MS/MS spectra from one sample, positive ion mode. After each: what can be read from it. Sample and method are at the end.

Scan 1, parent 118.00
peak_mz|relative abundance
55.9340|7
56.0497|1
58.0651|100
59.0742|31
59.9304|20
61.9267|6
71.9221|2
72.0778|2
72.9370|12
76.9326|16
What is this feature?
Reads as inorganic or metal-containing ion. A better scan would help confirm this. Estimated probability 0.78. Eluted at 815 s.

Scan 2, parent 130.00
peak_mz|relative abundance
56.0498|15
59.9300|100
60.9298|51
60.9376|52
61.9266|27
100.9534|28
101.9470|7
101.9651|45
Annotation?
Reads as inorganic or metal-containing ion. Estimated probability 0.80. Eluted at 815 s.

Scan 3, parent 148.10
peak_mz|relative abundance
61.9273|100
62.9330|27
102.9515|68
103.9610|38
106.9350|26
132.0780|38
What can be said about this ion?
Reads as inorganic or metal-containing ion. Estimated probability 0.80. Eluted at 814 s.

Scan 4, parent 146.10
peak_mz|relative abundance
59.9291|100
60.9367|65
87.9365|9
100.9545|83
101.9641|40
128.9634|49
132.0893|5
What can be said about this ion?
Reads as inorganic or metal-containing ion. Estimated probability 0.80. Eluted at 812 s.

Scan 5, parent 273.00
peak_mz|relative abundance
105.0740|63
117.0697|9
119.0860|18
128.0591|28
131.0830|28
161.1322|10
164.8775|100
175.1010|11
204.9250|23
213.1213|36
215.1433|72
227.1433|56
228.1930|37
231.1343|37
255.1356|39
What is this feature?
Reads as inorganic or metal-containing ion. A better scan would help confirm this. Estimated probability 0.78. Eluted at 813 s.

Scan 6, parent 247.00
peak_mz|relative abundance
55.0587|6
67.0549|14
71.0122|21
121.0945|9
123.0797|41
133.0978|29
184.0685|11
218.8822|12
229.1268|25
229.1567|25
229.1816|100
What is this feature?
Reads as inorganic or metal-containing ion. A better scan would help confirm this. Estimated probability 0.78. Eluted at 813 s.

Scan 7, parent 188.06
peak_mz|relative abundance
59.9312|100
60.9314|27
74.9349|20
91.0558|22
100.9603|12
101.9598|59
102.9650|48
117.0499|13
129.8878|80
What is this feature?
Reads as inorganic or metal-containing ion. Estimated probability 0.80. Eluted at 814 s.

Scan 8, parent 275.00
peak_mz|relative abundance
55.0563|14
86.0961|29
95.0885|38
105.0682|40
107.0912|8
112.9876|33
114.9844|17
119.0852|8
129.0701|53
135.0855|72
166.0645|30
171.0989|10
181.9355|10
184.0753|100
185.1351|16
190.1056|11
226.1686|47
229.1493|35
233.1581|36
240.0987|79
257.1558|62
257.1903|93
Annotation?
No confident formula. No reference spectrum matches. Eluted at 813 s.

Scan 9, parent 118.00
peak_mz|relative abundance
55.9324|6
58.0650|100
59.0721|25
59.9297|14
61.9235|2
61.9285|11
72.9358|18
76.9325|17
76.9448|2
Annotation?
Reads as inorganic or metal-containing ion. A better scan would help confirm this. Estimated probability 0.78. Eluted at 812 s.

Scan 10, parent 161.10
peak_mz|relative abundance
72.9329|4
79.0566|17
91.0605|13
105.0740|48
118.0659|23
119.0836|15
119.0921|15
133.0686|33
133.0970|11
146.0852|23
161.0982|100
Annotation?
No confident formula. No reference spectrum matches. Eluted at 812 s.

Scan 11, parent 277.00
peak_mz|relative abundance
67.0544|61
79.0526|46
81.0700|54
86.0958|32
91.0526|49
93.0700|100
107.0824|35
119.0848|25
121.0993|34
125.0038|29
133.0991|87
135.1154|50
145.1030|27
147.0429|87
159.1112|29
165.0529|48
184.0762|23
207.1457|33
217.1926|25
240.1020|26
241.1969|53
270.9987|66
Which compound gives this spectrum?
Low-mass fragments fit 93.0700 C7H9+, 67.0544 C5H7+. No confident formula. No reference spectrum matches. Eluted at 815 s.

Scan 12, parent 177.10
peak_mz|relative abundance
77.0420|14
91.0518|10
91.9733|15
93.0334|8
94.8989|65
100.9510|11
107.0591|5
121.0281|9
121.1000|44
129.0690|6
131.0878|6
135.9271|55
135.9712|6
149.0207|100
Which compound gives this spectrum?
No confident formula. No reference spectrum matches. Eluted at 812 s.

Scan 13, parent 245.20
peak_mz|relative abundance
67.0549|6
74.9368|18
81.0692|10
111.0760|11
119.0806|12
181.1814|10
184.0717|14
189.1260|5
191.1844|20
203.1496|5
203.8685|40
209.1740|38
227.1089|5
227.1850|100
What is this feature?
Reads as inorganic or metal-containing ion. A better scan would help confirm this. Estimated probability 0.78. Eluted at 813 s.

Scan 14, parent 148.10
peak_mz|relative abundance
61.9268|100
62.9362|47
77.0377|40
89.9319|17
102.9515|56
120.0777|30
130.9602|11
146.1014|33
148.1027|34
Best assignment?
Reads as inorganic or metal-containing ion. Estimated probability 0.80. Eluted at 811 s.

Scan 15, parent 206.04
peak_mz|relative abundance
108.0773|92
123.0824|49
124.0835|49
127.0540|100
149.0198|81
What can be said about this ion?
Reads as inorganic or metal-containing ion. A better scan would help confirm this. Estimated probability 0.78. Eluted at 814 s.

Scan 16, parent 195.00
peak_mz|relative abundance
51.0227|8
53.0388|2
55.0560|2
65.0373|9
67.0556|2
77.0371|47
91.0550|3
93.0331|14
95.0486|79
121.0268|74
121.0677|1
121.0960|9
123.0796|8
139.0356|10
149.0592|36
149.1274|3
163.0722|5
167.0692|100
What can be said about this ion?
No confident formula. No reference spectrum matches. Eluted at 813 s.

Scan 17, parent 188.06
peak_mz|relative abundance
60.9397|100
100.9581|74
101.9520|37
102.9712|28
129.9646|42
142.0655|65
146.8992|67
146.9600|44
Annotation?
Reads as inorganic or metal-containing ion. A better scan would help confirm this. Estimated probability 0.78. Eluted at 811 s.

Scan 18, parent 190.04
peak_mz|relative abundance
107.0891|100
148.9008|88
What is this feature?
Reads as inorganic or metal-containing ion. A better scan would help confirm this. Estimated probability 0.78. Eluted at 814 s.

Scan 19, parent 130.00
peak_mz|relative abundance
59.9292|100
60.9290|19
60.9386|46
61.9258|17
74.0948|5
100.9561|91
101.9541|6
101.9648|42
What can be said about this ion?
Reads as inorganic or metal-containing ion. Estimated probability 0.80. Eluted at 812 s.

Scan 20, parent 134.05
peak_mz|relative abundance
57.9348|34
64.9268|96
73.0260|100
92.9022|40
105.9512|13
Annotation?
Reads as inorganic or metal-containing ion. A better scan would help confirm this. Estimated probability 0.78. Eluted at 811 s.

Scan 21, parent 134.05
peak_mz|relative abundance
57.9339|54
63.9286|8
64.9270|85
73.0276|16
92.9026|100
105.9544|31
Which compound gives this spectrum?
Reads as inorganic or metal-containing ion. Estimated probability 0.80. Eluted at 814 s.

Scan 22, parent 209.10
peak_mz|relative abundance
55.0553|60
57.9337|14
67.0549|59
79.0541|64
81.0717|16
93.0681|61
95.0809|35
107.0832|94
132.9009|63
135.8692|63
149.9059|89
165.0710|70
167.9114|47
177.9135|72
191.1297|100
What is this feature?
Reads as inorganic or metal-containing ion. A better scan would help confirm this. Estimated probability 0.78. Eluted at 813 s.

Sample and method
Source: Mus musculus
Acquired on: ABI Sciex 5600 TripleTOF
Sample metadata: treatment: none (chow diet); genotype: Ahr heterozygous (Ahr+/-); material: serum; chromatography: Reversed phase; ACQUITY UPLC BEH C18 (100 x 2.1mm,1.7um)
Data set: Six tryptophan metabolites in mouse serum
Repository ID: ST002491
